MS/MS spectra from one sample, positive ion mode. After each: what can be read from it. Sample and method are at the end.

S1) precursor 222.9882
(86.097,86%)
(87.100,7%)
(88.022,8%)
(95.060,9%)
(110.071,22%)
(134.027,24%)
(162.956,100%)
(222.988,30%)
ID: Formula: undetermined. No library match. RT 0.3 min.

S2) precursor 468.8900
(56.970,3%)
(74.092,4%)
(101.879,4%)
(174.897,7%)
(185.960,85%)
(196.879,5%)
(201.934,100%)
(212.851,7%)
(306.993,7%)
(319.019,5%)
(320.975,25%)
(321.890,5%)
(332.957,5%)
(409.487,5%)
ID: Reads as inorganic or metal-containing ion. RT 0.3 min.

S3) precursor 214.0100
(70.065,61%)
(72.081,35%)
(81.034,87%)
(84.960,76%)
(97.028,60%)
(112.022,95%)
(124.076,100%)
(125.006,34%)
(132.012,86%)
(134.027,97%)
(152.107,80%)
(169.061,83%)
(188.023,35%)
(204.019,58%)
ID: Formula: undetermined. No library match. RT 0.3 min.

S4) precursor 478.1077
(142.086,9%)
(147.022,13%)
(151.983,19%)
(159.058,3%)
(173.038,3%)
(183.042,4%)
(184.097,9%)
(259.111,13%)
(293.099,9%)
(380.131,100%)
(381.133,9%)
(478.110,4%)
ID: Precursor loses H3PO4 to 380.131. Low-mass fragments fit 142.086 C7H12NO2+. Formula: undetermined. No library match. RT 0.4 min.

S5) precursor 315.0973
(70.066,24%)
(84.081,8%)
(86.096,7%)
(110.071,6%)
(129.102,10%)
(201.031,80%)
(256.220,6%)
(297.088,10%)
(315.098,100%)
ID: Low-mass fragments fit 129.102 C6H13N2O+, 110.071 C5H8N3+, 86.096 C5H12N+, 84.081 C5H10N+, 70.066 C4H8N+. Often a marker: 70.066 (proline immonium); isomers are possible. Formula: undetermined. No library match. RT 0.4 min.

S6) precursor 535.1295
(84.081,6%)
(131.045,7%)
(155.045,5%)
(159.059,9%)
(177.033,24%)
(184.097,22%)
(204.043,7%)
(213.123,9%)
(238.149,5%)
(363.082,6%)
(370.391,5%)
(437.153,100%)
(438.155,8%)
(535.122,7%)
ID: Likely formula C16H31N4O10PS2 ([M+H]+, ion C16H32N4O10PS2+). RT 0.5 min.
Peaks:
- 437.153 = C16H29N4O6S2+
- 213.123 = C10H17N2O3+
- 204.043 = C7H11NO4P+
- 184.097 = C9H14NO3+
- 159.059 = C6H11N2OS+
- 155.045 = C6H7N2O3+
- 131.045 = C4H7N2O3+
- 84.081 = C5H10N+

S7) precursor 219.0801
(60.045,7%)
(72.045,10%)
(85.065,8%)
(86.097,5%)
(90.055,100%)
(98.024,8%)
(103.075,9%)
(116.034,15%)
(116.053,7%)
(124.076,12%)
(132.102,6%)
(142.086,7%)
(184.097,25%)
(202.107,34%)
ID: Likely formula C8H14N2O3S ([M+H]+, ion C8H15N2O3S+). Class: Carboxylic acids and derivatives. This scan alone may not settle the call. RT 0.5 min.
Peaks:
- 142.086 = C7H12NO2+
- 132.102 = C6H14NO2+
- 124.076 = C7H10NO+
- 116.053 = C5H10NS+
- 116.034 = C4H6NO3+
- 103.075 = C5H11O2+
- 98.024 = C4H4NO2+
- 90.055 = C3H8NO2+
- 86.097 = C5H12N+
- 85.065 = C5H9O+
- 72.045 = C3H6NO+
- 60.045 = C2H6NO+

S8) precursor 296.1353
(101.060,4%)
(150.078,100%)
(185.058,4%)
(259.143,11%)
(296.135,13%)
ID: Likely formula C12H17N5O4 ([M+H]+, ion C12H18N5O4+). RT 0.7 min.
Peaks:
- 296.135 = C12H18N5O4+ precursor
- 150.078 = C6H8N5+
- 101.060 = C5H9O2+

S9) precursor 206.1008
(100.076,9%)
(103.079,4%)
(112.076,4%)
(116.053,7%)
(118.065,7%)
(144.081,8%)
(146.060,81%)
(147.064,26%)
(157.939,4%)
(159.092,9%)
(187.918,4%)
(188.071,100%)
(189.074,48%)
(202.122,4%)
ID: [M+H]+ of C11H12N2O2, probably Tryptophan, NC(Cc1c[nH]c2ccccc12)C(=O)O. The selected precursor is its M+1 isotope peak. RT 0.9 min.

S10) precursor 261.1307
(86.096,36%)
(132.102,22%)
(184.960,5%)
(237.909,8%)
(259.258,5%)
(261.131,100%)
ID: Low-mass fragments fit 86.096 C5H12N+. Often a marker: 86.096 (leucine or isoleucine immonium); isomers are possible. Formula: undetermined. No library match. RT 0.9 min.

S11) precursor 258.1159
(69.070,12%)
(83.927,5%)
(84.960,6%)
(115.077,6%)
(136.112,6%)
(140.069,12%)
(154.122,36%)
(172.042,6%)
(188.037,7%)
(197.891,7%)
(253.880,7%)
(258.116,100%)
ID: Low-mass fragments fit 136.112 C9H14N+, 69.070 C5H9+. Formula: undetermined. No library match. RT 1.5 min.

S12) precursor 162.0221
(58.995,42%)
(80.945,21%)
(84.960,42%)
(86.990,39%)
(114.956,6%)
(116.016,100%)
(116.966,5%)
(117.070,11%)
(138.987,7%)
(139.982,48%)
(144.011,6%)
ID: Likely formula C5H7NO3S ([M+H]+, ion C5H8NO3S+). RT 2.3 min.
Chance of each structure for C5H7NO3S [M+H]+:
- 2-(2-sulfanylidenepropanoylamino)acetic acid, CC(=S)C(=O)NCC(=O)O (in silico): 14%
- 2-(thiirane-2-carbonylamino)acetic acid, O=C(O)CNC(=O)C1CS1: 8%
- something else: 78%
Peaks:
- 144.011 = C5H6NO2S+
- 116.016 = C4H6NOS+
- 86.990 = C3H3OS+
- 58.995 = C2H3S+

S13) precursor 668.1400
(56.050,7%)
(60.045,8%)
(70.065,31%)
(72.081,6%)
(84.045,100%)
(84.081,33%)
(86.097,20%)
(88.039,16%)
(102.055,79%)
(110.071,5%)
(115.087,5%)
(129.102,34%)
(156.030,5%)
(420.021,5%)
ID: Low-mass fragments fit 129.102 C6H13N2O+, 115.087 C5H11N2O+, 110.071 C5H8N3+, 102.055 C4H8NO2+, 88.039 C3H6NO2+, 86.097 C5H12N+, 84.081 C5H10N+, 84.045 C4H6NO+, 72.081 C4H10N+, 70.065 C4H8N+, 60.045 C2H6NO+, 56.050 C3H6N+. Often a marker: 86.097 (leucine or isoleucine immonium), 84.081 (lysine or pipecolate immonium), 84.045 (glutamate or glutamine fragment); isomers are possible. Formula: undetermined. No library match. RT 2.7 min.

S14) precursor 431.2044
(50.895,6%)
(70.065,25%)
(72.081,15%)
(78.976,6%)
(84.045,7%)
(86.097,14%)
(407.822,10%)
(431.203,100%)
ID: Low-mass fragments fit 86.097 C5H12N+, 84.045 C4H6NO+, 72.081 C4H10N+, 70.065 C4H8N+. Often a marker: 86.097 (leucine or isoleucine immonium), 84.045 (glutamate or glutamine fragment), 70.065 (proline immonium); isomers are possible. Formula: undetermined. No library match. RT 3.0 min.

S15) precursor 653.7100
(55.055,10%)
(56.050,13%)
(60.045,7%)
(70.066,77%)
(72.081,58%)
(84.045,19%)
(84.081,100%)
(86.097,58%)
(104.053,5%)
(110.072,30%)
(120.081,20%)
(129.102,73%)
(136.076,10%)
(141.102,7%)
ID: Low-mass fragments fit 136.076 C8H10NO+, 129.102 C6H13N2O+, 120.081 C8H10N+, 110.072 C5H8N3+, 86.097 C5H12N+, 84.081 C5H10N+, 84.045 C4H6NO+, 72.081 C4H10N+, 70.066 C4H8N+, 60.045 C2H6NO+, 56.050 C3H6N+, 55.055 C4H7+. Often a marker: 120.081 (phenylalanine immonium), 110.072 (histidine immonium), 86.097 (leucine or isoleucine immonium); isomers are possible. Formula: undetermined. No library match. RT 3.2 min.

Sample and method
Species: Mus musculus
Acquired on: Q Exactive
Preparation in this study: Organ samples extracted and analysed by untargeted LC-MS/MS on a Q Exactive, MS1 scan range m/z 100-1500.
Sex: female
Material: brain
Project: ABX 3D Mouse Plates 22-28
